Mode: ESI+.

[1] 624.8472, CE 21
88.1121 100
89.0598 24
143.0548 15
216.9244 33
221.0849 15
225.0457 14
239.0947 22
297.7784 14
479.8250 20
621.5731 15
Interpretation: No annotation. The spectrum may be mixed. RT = 22.0 min

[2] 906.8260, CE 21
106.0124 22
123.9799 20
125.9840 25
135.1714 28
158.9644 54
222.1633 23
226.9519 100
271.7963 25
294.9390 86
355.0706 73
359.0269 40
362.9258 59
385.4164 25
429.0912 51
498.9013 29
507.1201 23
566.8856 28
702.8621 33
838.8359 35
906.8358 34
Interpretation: Reads as salt cluster ion (C13H13O26Na14+). This scan alone may not settle the call. (p = 0.88) The spectrum may be mixed. RT = 22.0 min

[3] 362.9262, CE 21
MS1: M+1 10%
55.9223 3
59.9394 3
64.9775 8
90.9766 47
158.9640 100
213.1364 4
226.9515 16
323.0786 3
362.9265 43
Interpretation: Reads as salt cluster ion (C5H5O10Na6+). (p = 0.94). RT = 22.0 min

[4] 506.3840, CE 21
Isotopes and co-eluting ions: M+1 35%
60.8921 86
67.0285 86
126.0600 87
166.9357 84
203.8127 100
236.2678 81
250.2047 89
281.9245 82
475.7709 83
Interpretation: Tentative composition C30H52NO5+. This scan alone may not settle the call. Some main peaks are unassigned, so the spectrum may be mixed. RT = 22.0 min

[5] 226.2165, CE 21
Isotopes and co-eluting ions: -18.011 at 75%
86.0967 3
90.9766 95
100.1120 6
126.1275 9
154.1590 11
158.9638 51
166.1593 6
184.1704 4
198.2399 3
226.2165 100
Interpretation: Ion formula C14H28NO+; adduct and structure open. This scan alone may not settle the call. RT = 22.1 min

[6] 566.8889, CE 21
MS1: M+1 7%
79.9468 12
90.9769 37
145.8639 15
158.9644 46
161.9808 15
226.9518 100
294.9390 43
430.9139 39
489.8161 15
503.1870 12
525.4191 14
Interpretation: Reads as inorganic or metal-containing ion. (p = 0.80). RT = 22.1 min

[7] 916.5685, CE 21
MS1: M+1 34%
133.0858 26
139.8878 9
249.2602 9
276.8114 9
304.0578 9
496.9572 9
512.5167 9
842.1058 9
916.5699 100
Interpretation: Tentative composition C40H86NO21+. This scan alone may not settle the call. RT = 22.1 min

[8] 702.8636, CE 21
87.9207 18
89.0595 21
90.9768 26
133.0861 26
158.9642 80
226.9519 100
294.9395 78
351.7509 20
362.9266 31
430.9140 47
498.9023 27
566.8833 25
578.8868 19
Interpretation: Reads as salt cluster ion (C10H10O20Na11+). (p = 0.64). RT = 22.1 min

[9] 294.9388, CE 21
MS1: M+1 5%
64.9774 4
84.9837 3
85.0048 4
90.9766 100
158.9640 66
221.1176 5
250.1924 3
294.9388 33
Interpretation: Reads as inorganic or metal-containing ion. (p = 0.80). RT = 22.1 min

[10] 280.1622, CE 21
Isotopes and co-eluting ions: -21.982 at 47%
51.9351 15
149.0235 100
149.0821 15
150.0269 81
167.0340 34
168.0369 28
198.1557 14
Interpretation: Ion formula C16H23O4+; adduct and structure open. What was isolated is the M+1 isotope of that ion. RT = 22.1 min

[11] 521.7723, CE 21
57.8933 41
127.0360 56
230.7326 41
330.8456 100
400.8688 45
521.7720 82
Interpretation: Reads as inorganic or metal-containing ion. (p = 0.65). RT = 22.1 min

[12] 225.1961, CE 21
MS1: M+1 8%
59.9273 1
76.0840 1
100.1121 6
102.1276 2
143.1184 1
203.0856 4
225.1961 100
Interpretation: Tentative composition C13H25N2O+. (p = 0.72). RT = 22.1 min.
Peaks:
- 225.1961: C13H25N2O+ (precursor)
- 143.1184: C7H15N2O+ (loss of C6H10)
- 102.1276: C6H16N+ (loss of C7H9NO)
- 100.1121: C6H14N+ (loss of C7H11NO)
Ranked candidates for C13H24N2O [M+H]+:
- Dicyclohexylurea, O=C(NC1CCCCC1)NC1CCCCC1 0.21
- something else 0.79

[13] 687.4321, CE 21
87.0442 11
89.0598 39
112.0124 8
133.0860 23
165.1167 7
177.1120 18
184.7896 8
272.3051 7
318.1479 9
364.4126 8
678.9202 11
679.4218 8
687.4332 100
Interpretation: No confident match or formula. The spectrum may be mixed. RT = 22.1 min

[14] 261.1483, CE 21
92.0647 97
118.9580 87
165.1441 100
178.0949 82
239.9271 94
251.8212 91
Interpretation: Ion formula C16H21O3+; adduct and structure open. Another ion of the same compound would help confirm this. RT = 22.1 min

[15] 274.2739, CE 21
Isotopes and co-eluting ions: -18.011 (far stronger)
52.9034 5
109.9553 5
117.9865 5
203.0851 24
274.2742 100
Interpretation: Tentative composition C16H36NO2+. RT = 22.2 min

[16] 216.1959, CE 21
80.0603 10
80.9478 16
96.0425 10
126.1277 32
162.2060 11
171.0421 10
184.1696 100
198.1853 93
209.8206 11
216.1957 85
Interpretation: Ion C12H26NO2+, likely [M+H]+ of C12H25NO2; structure open. (p = 0.88). RT = 22.2 min.
Peaks:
- 216.1957: C12H26NO2+ (precursor)
- 198.1853: C12H24NO+ (loss of H2O)
- 184.1696: C11H22NO+ (loss of CH4O)
- 126.1277: C8H16N+ (loss of C4H10O2)

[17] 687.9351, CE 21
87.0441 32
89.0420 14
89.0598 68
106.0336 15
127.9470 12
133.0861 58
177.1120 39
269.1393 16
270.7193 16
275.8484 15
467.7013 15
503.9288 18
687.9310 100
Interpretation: Unknown. The spectrum may be mixed. RT = 22.2 min

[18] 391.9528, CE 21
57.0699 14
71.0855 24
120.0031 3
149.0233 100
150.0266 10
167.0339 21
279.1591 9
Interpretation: No confident match or formula. The spectrum may be mixed. RT = 22.2 min

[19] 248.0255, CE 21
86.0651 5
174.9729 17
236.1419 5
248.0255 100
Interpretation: [M+H]+ of C8H10ClN3O2S, probably Thiamethoxam urea, CN1COCN(Cc2cnc(Cl)s2)C1=O. This scan alone may not settle the call. (p = 0.76). RT = 22.3 min.
Peaks:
- 248.0255: C8H11ClN3O2S+ (precursor)
- 174.9729: C5H4ClN2OS+ (loss of C3H7NO)
Ranked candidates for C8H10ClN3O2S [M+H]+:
- Thiamethoxam urea, CN1COCN(Cc2cnc(Cl)s2)C1=O 0.76
- something else 0.24

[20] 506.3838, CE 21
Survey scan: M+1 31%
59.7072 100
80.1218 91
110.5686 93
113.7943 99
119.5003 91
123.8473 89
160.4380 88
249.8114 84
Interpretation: Tentative composition C30H52NO5+. This scan alone may not settle the call. Some main peaks are unassigned, so the spectrum may be mixed. RT = 22.3 min

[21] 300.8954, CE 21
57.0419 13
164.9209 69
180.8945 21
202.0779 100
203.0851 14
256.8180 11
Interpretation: Reads as inorganic or metal-containing ion. This scan alone may not settle the call. (p = 0.78). RT = 22.3 min

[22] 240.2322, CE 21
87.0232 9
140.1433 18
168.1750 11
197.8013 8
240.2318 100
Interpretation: Ion C15H30NO+, likely [M+H]+ of C15H29NO; structure open. (p = 0.79). RT = 22.4 min.
Peaks:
- 240.2318: C15H30NO+ (precursor)
- 168.1750: C11H22N+ (loss of C4H8O)
- 140.1433: C9H18N+ (loss of C6H12O)

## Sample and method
Organism or sample type: Homo sapiens; human cytomegalovirus
Instrument: Thermo Orbitrap Exploris 240
Study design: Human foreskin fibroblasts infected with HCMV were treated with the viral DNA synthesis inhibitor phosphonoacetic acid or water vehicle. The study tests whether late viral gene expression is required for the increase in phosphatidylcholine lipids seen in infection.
Run details: strain: primary human foreskin fibroblasts (HFF); method: positive mode, reversed phase C18; time: 72 hours post infection; treatment: HCMV infection with phosphonoacetic acid; material: cultured primary fibroblast cells; dose: 100 ug/mL
Dataset: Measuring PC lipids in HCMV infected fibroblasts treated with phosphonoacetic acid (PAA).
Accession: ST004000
